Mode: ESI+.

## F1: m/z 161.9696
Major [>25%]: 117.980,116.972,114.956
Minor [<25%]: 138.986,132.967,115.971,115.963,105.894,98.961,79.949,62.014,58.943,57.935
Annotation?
Reads as inorganic or metal-containing ion. (p = 0.80). Retention time: 87 s.

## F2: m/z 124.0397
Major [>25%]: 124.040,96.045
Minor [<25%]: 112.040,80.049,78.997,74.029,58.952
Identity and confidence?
Likely formula C6H5NO2 ([M+H]+, ion C6H6NO2+). (p = 0.77). Retention time: 110 s.
Peak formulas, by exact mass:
  124.040 = C6H6NO2+ (precursor)
  96.045 = C5H6NO+ (CO lost)
  80.049 = C5H6N+ (CO2 lost)

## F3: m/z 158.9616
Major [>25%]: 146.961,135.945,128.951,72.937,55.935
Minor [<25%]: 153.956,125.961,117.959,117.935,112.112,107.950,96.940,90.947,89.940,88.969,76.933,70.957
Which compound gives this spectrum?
Reads as inorganic or metal-containing ion. (p = 0.80). Retention time: 319 s.

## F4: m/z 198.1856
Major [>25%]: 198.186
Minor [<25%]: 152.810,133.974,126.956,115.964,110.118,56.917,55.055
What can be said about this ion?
Tentative composition C12H24NO+. Retention time: 365 s.

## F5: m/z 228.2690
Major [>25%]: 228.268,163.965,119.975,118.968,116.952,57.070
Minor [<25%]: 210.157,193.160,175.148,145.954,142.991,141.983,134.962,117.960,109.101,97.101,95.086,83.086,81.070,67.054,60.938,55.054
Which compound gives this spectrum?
Tentative composition C15H34N+. Much of the strong signal is not assigned to this ion. Retention time: 401 s.

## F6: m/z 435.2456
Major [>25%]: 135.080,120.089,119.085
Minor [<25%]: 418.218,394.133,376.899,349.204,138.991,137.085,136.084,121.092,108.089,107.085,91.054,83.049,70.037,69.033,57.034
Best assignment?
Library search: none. Ranked ion formulas (unconfirmed): C18H35N4O8+ (68% of fragment height). Under C18H35N4O8+: peaks explained: 418.218 C18H32N3O8+, 135.080 C9H11O+, 119.085 C9H11+, 107.085 C8H11+, 91.054 C7H7+, 83.049 C5H7O+, 69.033 C4H5O+, 57.034 C3H5O+. Retention time: 406 s.

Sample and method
Acquired on: Q Exactive
Study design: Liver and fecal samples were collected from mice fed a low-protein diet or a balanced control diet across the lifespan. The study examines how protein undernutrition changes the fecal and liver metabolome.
Run details: run type: blank
Project: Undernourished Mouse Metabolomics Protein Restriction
